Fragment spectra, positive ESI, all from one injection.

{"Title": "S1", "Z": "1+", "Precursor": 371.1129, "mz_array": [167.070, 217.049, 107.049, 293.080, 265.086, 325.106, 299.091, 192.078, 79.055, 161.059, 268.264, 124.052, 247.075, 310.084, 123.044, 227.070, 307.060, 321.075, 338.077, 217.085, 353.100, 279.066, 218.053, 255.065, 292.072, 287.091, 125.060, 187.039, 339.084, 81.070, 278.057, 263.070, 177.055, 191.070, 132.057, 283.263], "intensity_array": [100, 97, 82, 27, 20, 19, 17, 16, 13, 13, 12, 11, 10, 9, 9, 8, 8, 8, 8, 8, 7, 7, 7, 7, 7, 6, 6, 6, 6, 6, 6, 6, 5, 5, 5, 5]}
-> Small ions: 125.060 C7H9O2+, 123.044 C7H7O2+, 107.049 C7H7O+, 81.070 C6H9+, 79.055 C6H7+. Elutes at 6.3 min.

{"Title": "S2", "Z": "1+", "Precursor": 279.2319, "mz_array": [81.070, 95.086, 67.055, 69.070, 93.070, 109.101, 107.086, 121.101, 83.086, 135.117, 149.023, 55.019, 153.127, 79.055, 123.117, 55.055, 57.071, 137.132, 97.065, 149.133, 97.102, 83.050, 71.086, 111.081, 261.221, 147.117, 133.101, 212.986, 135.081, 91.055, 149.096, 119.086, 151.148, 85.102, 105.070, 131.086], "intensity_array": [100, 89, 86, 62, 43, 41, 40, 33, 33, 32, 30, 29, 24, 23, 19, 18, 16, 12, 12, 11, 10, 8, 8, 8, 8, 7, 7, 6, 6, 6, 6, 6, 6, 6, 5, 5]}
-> Small ions: 153.127 C10H17O+, 151.148 C11H19+, 149.133 C11H17+, 149.096 C10H13O+, 147.117 C11H15+, 137.132 C10H17+, 135.081 C9H11O+, 123.117 C9H15+, 119.086 C9H11+, 111.081 C7H11O+, 109.101 C8H13+, 107.086 C8H11+, 105.070 C8H9+, 97.102 C7H13+, 97.065 C6H9O+, 95.086 C7H11+, 93.070 C7H9+, 91.055 C7H7+, 85.102 C6H13+, 83.086 C6H11+, 83.050 C5H7O+, 81.070 C6H9+, 79.055 C6H7+, 71.086 C5H11+, 69.070 C5H9+. Elutes at 6.3 min.

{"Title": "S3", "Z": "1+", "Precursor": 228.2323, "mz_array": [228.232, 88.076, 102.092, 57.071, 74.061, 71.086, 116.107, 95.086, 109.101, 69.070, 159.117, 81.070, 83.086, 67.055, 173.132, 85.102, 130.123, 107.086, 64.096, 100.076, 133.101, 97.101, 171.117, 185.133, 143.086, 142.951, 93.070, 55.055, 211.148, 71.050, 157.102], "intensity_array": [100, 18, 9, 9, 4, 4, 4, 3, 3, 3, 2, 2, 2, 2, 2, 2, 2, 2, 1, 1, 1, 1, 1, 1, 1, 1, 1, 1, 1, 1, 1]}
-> Small ions: 130.123 C7H16NO+, 116.107 C6H14NO+, 102.092 C5H12NO+, 100.076 C5H10NO+, 88.076 C4H10NO+, 85.102 C6H13+, 83.086 C6H11+, 74.061 C3H8NO+, 71.086 C5H11+, 69.070 C5H9+. Elutes at 6.4 min.

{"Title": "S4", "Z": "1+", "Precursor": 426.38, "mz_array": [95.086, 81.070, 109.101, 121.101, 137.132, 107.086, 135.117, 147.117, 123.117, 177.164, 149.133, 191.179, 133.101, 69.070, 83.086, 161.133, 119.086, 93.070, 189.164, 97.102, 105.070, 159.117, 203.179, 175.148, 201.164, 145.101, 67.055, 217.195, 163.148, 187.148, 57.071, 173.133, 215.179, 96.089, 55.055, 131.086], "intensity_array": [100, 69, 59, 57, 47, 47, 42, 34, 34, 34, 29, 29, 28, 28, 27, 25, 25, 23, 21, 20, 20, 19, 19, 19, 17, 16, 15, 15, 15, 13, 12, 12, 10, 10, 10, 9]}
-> Tentative composition C30H49O+. The selected precursor is its M+1 isotope peak. (p = 0.88). Elutes at 6.4 min.

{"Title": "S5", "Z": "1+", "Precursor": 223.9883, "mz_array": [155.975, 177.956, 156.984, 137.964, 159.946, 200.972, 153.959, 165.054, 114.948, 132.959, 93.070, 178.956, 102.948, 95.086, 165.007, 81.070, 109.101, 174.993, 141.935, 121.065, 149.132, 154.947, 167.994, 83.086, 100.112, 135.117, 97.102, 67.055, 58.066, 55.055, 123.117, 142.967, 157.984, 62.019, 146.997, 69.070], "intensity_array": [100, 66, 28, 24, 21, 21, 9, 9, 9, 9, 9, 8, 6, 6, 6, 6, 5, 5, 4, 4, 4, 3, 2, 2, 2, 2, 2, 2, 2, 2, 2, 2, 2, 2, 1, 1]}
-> Likely inorganic or metal-containing ion. (p = 0.80). Elutes at 6.4 min.

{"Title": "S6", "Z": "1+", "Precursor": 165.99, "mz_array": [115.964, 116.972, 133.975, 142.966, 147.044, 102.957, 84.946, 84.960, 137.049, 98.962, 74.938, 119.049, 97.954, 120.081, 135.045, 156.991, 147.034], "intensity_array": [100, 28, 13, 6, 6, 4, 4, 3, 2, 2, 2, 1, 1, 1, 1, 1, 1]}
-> Likely inorganic or metal-containing ion. (p = 0.80). Elutes at 6.3 min.

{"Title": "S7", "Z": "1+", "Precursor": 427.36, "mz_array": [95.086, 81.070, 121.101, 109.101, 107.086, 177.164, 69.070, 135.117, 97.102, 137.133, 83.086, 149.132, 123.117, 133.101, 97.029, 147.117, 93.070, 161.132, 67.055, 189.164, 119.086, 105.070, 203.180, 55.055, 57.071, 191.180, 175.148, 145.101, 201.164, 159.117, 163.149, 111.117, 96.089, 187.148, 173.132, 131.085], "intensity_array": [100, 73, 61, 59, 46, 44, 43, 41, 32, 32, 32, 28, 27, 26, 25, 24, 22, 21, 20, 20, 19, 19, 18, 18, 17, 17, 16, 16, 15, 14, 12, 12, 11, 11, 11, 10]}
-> Small ions: 173.132 C13H17+, 163.149 C12H19+, 161.132 C12H17+, 159.117 C12H15+, 149.132 C11H17+, 147.117 C11H15+, 145.101 C11H13+, 137.133 C10H17+, 131.085 C10H11+, 123.117 C9H15+, 119.086 C9H11+, 111.117 C8H15+, 109.101 C8H13+, 107.086 C8H11+, 105.070 C8H9+, 97.102 C7H13+, 97.029 C5H5O2+, 95.086 C7H11+, 93.070 C7H9+, 83.086 C6H11+, 81.070 C6H9+, 69.070 C5H9+, 67.055 C5H7+. Elutes at 6.4 min.

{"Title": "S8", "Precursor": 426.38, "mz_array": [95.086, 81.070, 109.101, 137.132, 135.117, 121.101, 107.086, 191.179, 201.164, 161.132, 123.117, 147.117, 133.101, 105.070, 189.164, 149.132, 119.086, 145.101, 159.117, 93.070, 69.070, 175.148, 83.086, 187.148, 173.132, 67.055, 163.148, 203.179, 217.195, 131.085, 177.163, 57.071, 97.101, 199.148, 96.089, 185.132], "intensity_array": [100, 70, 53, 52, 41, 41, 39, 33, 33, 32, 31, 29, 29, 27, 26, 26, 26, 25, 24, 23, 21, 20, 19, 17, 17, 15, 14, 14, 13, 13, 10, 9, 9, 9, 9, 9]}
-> Tentative composition C30H49O+. The selected precursor is its M+1 isotope peak. (p = 0.79). Elutes at 6.4 min.

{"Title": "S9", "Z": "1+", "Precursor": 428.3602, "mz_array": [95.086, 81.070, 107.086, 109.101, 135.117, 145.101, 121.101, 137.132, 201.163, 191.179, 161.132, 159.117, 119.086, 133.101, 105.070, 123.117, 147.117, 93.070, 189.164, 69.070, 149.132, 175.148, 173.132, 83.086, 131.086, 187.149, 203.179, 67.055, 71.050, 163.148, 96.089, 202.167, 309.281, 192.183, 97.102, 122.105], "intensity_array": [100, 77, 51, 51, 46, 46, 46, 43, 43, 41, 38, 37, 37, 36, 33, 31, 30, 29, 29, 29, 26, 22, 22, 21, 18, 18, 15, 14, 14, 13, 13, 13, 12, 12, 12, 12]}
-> Tentative composition C29H47O2+. The selected precursor is its M+1 isotope peak. (p = 0.90). Elutes at 6.4 min.

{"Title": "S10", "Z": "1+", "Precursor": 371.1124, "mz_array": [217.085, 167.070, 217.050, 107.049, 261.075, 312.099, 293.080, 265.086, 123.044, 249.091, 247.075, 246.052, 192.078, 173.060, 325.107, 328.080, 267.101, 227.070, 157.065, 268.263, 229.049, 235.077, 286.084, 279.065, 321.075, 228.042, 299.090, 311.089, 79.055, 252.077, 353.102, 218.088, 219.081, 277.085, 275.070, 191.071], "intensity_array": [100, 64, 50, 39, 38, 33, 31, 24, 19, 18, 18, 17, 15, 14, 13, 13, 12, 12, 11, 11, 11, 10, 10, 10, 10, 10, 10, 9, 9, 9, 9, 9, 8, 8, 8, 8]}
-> Small ions: 123.044 C7H7O2+, 107.049 C7H7O+, 79.055 C6H7+. Elutes at 6.4 min.

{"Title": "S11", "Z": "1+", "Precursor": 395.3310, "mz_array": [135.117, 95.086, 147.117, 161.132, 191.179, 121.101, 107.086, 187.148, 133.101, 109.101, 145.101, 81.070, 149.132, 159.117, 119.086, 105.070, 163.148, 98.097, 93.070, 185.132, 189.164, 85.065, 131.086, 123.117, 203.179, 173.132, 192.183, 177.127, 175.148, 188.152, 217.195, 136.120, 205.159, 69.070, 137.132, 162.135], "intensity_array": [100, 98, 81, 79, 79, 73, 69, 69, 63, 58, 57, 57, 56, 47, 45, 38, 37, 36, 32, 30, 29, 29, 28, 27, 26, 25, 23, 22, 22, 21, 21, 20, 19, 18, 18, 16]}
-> Small ions: 173.132 C13H17+, 163.148 C12H19+, 161.132 C12H17+, 159.117 C12H15+, 149.132 C11H17+, 147.117 C11H15+, 145.101 C11H13+, 137.132 C10H17+, 131.086 C10H11+, 123.117 C9H15+, 119.086 C9H11+, 109.101 C8H13+, 107.086 C8H11+, 105.070 C8H9+, 98.097 C6H12N+, 95.086 C7H11+, 93.070 C7H9+, 85.065 C5H9O+, 81.070 C6H9+, 69.070 C5H9+. Elutes at 6.4 min.

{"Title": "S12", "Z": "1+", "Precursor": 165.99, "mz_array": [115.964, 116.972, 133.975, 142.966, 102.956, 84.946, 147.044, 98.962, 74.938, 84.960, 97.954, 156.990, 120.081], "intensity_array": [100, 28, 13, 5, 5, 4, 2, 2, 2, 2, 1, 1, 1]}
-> Likely inorganic or metal-containing ion. (p = 0.80). Elutes at 6.4 min.

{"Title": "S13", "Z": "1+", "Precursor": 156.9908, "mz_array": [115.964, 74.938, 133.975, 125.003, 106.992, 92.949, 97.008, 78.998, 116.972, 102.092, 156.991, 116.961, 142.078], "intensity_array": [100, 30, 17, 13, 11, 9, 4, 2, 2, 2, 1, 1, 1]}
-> Likely inorganic or metal-containing ion. This scan alone may not settle the call. (p = 0.78). Elutes at 6.3 min.

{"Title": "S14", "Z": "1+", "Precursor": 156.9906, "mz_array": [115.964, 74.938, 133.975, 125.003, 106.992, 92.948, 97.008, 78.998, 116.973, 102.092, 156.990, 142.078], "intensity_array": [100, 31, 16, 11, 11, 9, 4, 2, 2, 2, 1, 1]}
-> Likely inorganic or metal-containing ion. This scan alone may not settle the call. (p = 0.78). Elutes at 6.4 min.

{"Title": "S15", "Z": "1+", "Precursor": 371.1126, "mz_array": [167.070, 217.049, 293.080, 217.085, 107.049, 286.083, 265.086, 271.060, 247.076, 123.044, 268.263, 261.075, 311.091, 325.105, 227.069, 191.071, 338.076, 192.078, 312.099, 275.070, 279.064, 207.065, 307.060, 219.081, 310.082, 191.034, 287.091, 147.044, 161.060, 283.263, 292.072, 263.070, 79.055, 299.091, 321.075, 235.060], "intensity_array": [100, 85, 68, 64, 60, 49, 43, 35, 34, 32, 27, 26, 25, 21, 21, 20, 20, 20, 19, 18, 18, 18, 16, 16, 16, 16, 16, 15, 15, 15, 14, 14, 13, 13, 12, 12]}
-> Small ions: 123.044 C7H7O2+, 107.049 C7H7O+, 79.055 C6H7+. Elutes at 6.4 min.

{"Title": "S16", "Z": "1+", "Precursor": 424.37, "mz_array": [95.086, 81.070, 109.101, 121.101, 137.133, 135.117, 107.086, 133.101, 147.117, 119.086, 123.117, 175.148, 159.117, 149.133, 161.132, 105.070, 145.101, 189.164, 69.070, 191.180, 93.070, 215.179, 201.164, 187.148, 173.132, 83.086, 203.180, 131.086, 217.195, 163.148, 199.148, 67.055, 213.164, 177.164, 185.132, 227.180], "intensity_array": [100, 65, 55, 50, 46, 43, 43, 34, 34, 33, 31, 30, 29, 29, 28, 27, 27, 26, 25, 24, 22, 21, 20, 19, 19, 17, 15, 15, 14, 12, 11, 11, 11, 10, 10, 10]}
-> Small ions: 173.132 C13H17+, 163.148 C12H19+, 161.132 C12H17+, 159.117 C12H15+, 149.133 C11H17+, 147.117 C11H15+, 145.101 C11H13+, 137.133 C10H17+, 131.086 C10H11+, 123.117 C9H15+, 119.086 C9H11+, 109.101 C8H13+, 107.086 C8H11+, 105.070 C8H9+, 95.086 C7H11+, 93.070 C7H9+, 83.086 C6H11+, 81.070 C6H9+, 69.070 C5H9+, 67.055 C5H7+. Elutes at 6.4 min.

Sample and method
Sample origin: Euphorbiaceae
Acquired on: Q-Exactive Plus
Preparation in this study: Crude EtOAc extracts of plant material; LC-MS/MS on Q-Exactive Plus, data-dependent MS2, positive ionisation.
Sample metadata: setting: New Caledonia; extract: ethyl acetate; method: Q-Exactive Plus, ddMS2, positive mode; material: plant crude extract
Title: New Caledonian Euphorbiaceae part2
